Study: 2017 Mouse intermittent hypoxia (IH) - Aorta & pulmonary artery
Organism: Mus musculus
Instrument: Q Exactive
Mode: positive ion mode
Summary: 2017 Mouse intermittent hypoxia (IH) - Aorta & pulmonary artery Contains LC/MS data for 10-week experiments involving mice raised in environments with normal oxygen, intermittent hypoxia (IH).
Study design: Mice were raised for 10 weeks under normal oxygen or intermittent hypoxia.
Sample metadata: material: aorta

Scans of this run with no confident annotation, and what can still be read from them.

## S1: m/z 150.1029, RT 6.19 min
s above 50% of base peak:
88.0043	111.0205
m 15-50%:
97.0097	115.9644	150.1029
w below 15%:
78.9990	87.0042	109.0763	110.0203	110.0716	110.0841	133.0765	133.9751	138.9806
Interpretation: Best ion formula, uncertain: C8H12N3+. May be an in-source fragment. Some main peaks are unassigned, so the spectrum may be mixed.

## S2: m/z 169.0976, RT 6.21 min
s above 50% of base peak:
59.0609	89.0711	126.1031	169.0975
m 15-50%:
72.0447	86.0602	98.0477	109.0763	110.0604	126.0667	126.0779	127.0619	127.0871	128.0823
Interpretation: Best ion formula, uncertain: C8H13N2O2+.
Peaks:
- 59.0609 C2H7N2+ (loss of C6H6O2)
- 72.0447 C3H6NO+ (loss of C5H7NO)
- 86.0602 C4H8NO+ (loss of C4H5NO)
- 89.0711 C3H9N2O+ (loss of C5H4O)
- 109.0763 C6H9N2+ (loss of C2H4O2)
- 110.0604 C6H8NO+ (loss of C2H5NO)
- 127.0871 C6H11N2O+ (loss of C2H2O)
- 169.0975 C8H13N2O2+ precursor

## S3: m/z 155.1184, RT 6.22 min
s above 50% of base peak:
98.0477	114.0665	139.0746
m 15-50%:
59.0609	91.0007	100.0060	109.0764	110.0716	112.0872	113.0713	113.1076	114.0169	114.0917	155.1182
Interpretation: Best ion formula, uncertain: C8H15N2O+. This spectrum alone may not be enough to confirm it.

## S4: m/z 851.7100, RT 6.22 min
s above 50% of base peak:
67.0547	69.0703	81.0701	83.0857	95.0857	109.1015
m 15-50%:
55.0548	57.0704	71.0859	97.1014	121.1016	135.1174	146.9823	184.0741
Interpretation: Small ions: 135.1174 C10H15+, 121.1016 C9H13+, 109.1015 C8H13+, 97.1014 C7H13+, 95.0857 C7H11+, 83.0857 C6H11+, 81.0701 C6H9+, 71.0859 C5H11+, 69.0703 C5H9+, 67.0547 C5H7+, 57.0704 C4H9+, 55.0548 C4H7+.

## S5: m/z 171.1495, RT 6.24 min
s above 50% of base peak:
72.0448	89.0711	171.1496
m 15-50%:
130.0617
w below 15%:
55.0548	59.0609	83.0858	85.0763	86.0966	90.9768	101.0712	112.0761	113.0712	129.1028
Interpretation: Likely formula C9H18N2O ([M+H]+, ion C9H19N2O+).
Possible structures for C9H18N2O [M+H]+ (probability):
- 3-Cyclohexyl-1,1-dimethylurea, CN(C)C(=O)NC1CCCCC1, p=0.44
- something else, p=0.56
Peaks:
- 55.0548 C4H7+ (loss of C5H12N2O)
- 59.0609 C2H7N2+ (loss of C7H12O)
- 72.0448 C3H6NO+ (loss of C6H13N)
- 83.0858 C6H11+ (loss of C3H8N2O)
- 85.0763 C4H9N2+ (loss of C5H10O)
- 86.0966 C5H12N+ (loss of C4H7NO)
- 89.0711 C3H9N2O+ (loss of C6H10)
- 101.0712 C4H9N2O+ (loss of C5H10)
- 112.0761 C6H10NO+ (loss of C3H9N)
- 113.0712 C5H9N2O+ (loss of C4H10)
- 129.1028 C6H13N2O+ (loss of C3H6)
- 171.1496 C9H19N2O+ precursor

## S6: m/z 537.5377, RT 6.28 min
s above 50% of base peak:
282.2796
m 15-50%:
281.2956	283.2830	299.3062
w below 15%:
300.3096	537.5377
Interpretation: Tentatively N-[2-(hexadecanoylamino)ethyl]hexadecanamide, CCCCCCCCCCCCCCCC(=O)NCCNC(=O)CCCCCCCCCCCCCCC or a related isomer (C34H68N2O2, [M+H]+).
Possible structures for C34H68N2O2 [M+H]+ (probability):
- N-[2-(hexadecanoylamino)ethyl]hexadecanamide, CCCCCCCCCCCCCCCC(=O)NCCNC(=O)CCCCCCCCCCCCCCC, p=0.68
- something else, p=0.32
Peaks:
- 281.2956 C18H37N2+
- 282.2796 C18H36NO+
- 299.3062 C18H39N2O+
- 537.5377 C34H69N2O2+ precursor

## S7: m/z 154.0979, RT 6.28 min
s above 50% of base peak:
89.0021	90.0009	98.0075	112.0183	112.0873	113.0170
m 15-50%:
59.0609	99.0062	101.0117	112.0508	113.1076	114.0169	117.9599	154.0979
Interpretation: Ion formula C7H12N3O+; adduct and structure open. Some main peaks are unassigned, so the spectrum may be mixed.

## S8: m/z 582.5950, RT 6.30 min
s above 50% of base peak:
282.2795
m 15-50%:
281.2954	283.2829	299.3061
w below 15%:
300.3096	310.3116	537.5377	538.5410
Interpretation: [M+NH4]+ of C36H72N2O2; probably N-[2-(hexadecanoylamino)ethyl]octadecanamide, CCCCCCCCCCCCCCCCCC(=O)NCCNC(=O)CCCCCCCCCCCCCCC or a near isomer.
Possible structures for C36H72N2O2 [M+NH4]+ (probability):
- N-[2-(hexadecanoylamino)ethyl]octadecanamide, CCCCCCCCCCCCCCCCCC(=O)NCCNC(=O)CCCCCCCCCCCCCCC, p=0.71
- something else, p=0.29
Peaks:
- 281.2954 C18H37N2+
- 282.2795 C18H36NO+
- 299.3061 C18H39N2O+
- 537.5377 C34H69N2O2+ (loss of C2H7N)
